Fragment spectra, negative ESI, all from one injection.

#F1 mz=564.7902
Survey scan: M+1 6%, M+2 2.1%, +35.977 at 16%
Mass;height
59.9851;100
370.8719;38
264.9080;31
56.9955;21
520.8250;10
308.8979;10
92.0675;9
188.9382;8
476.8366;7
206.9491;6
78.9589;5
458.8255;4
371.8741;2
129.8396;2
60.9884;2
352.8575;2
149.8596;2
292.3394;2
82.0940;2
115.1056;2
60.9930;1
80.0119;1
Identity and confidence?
Reads as inorganic or metal-containing ion. It comes off at 16.2 min. CE 77.

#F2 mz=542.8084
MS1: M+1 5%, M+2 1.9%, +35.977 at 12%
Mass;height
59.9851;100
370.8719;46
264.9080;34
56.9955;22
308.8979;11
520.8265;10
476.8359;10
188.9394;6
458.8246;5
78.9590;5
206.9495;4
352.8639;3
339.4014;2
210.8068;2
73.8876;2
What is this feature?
Reads as inorganic or metal-containing ion. It comes off at 16.2 min. CE 77.

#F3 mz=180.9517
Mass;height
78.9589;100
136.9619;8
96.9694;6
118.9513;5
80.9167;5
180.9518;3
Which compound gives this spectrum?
Reads as inorganic or metal-containing ion. It comes off at 16.3 min. CE 77.

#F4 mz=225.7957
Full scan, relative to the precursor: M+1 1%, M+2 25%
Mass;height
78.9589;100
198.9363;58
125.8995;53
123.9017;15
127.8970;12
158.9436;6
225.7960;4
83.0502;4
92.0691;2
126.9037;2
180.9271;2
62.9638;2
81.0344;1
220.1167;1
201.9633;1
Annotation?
Reads as inorganic or metal-containing ion. It comes off at 16.3 min. CE 77.

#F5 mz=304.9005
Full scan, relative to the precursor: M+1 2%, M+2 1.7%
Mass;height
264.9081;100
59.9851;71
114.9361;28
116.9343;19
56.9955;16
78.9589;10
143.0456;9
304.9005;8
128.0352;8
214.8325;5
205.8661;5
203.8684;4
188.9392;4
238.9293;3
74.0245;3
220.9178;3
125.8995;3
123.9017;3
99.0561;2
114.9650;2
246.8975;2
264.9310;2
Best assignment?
Reads as inorganic or metal-containing ion. It comes off at 16.3 min. CE 77.

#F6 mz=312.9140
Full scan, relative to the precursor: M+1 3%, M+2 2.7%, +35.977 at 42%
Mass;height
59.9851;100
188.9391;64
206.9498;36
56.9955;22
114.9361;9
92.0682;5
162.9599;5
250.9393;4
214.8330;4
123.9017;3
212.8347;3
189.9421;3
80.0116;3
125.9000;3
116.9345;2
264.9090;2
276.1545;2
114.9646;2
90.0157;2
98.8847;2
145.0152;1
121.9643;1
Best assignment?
Reads as inorganic or metal-containing ion. It comes off at 16.3 min. CE 77.

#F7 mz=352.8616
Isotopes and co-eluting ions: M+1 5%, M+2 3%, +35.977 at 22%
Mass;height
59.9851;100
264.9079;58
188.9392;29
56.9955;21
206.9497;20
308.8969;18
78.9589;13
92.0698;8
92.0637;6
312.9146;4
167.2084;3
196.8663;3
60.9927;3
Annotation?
Reads as inorganic or metal-containing ion. It comes off at 16.3 min. CE 77.

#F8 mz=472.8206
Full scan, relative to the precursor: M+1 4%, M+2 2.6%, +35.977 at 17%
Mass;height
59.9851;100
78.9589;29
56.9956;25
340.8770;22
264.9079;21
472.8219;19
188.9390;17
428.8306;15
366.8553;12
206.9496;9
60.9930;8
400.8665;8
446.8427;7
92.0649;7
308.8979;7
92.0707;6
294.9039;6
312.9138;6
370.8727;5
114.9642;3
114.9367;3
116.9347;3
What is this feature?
Reads as inorganic or metal-containing ion. It comes off at 16.3 min. CE 77.

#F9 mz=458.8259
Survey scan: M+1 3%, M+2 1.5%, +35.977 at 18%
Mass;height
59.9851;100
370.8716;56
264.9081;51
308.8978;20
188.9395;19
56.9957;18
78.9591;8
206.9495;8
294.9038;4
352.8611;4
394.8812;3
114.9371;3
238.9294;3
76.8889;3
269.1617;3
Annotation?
Reads as inorganic or metal-containing ion. It comes off at 16.3 min. CE 77.

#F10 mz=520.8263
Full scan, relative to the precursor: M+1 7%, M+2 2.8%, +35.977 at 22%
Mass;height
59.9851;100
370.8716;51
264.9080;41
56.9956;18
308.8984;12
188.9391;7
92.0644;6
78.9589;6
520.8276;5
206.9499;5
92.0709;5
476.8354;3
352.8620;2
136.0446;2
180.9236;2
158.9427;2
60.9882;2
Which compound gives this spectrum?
Reads as inorganic or metal-containing ion. It comes off at 16.3 min. CE 77.

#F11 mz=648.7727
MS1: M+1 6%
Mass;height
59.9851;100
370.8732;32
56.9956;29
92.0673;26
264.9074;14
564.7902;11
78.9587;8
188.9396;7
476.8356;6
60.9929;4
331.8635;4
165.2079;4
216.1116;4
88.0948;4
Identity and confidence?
Reads as inorganic or metal-containing ion. It comes off at 16.3 min. CE 77.

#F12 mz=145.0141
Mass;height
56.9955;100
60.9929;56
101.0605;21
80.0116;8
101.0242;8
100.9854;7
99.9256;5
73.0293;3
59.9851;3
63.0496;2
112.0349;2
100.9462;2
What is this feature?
The ion is C5H5O5-. Much of the strong signal is not assigned to this ion. The spectrum may be mixed. It comes off at 16.3 min. CE 77.

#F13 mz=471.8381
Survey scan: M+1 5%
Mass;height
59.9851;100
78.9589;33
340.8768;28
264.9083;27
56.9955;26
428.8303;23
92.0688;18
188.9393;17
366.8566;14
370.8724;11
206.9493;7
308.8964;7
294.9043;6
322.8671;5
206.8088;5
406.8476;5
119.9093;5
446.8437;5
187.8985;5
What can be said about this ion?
Reads as inorganic or metal-containing ion. It comes off at 16.4 min. CE 77.

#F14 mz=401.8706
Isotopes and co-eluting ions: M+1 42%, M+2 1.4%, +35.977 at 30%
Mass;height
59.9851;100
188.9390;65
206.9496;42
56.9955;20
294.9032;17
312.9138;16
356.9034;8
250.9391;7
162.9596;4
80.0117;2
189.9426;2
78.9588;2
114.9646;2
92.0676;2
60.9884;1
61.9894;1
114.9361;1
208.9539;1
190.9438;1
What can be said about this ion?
Reads as inorganic or metal-containing ion. It comes off at 16.4 min. CE 77.

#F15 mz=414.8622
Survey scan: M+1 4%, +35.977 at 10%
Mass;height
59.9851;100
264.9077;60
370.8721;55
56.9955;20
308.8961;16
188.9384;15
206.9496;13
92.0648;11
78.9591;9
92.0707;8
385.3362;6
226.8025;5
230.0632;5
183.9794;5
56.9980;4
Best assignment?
Reads as inorganic or metal-containing ion. It comes off at 16.4 min. CE 77.

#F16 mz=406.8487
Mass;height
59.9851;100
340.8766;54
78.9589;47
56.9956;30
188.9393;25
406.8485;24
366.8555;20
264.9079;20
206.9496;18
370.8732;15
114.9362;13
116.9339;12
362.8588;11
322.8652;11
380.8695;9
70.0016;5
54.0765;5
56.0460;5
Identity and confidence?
Reads as inorganic or metal-containing ion. It comes off at 16.4 min. CE 77.

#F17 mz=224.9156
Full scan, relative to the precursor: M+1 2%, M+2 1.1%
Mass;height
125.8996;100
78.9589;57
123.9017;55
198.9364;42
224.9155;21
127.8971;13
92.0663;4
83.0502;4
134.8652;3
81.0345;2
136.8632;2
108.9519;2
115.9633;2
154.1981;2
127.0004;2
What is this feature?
Reads as inorganic or metal-containing ion. It comes off at 16.4 min. CE 77.

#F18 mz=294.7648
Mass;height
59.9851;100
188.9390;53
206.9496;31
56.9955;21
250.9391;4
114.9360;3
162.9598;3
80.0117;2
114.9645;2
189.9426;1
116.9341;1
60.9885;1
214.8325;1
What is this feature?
Reads as inorganic or metal-containing ion. The spectrum may be mixed. It comes off at 16.4 min. CE 77.

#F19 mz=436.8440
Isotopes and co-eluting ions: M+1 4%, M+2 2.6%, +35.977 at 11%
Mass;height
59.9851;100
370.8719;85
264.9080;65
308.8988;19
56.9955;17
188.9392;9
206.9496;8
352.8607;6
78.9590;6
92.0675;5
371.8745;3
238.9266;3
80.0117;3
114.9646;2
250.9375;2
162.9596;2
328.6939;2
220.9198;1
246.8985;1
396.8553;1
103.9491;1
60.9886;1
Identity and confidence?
Reads as inorganic or metal-containing ion. It comes off at 16.4 min. CE 77.

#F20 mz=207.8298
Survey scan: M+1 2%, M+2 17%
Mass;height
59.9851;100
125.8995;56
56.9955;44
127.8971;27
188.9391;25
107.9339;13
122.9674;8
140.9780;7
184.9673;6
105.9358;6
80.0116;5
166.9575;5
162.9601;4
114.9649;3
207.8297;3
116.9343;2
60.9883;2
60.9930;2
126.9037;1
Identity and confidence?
Reads as inorganic or metal-containing ion. It comes off at 16.5 min. CE 77.

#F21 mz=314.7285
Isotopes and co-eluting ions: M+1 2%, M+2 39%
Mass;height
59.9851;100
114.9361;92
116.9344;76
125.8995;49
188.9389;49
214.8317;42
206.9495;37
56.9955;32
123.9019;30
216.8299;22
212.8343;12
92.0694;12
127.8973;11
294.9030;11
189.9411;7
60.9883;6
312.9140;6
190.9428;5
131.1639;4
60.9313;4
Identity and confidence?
Reads as inorganic or metal-containing ion. It comes off at 16.5 min. CE 77.

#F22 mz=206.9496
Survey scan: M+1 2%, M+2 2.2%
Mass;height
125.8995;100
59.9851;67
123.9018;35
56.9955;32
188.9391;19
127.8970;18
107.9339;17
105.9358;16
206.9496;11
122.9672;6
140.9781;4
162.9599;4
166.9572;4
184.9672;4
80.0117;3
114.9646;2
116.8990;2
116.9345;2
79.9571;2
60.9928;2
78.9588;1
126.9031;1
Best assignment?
Reads as inorganic or metal-containing ion. It comes off at 16.5 min. CE 77.

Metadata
Instrument: Thermo Q Exactive Orbitrap
Sample metadata: run type: pooled QC; method: MS/MS negative mode; chromatography: HILIC; SeQuant ZIC-pHILIC (150 x 4.2 mm, 5 um); material: Cultured cells
Study: Chemoresistant Cancer Cell Lines are Characterized by Migratory, Amino Acid Metabolism, Protein Catabolism and IFN1 Signalling Perturbations
Accession: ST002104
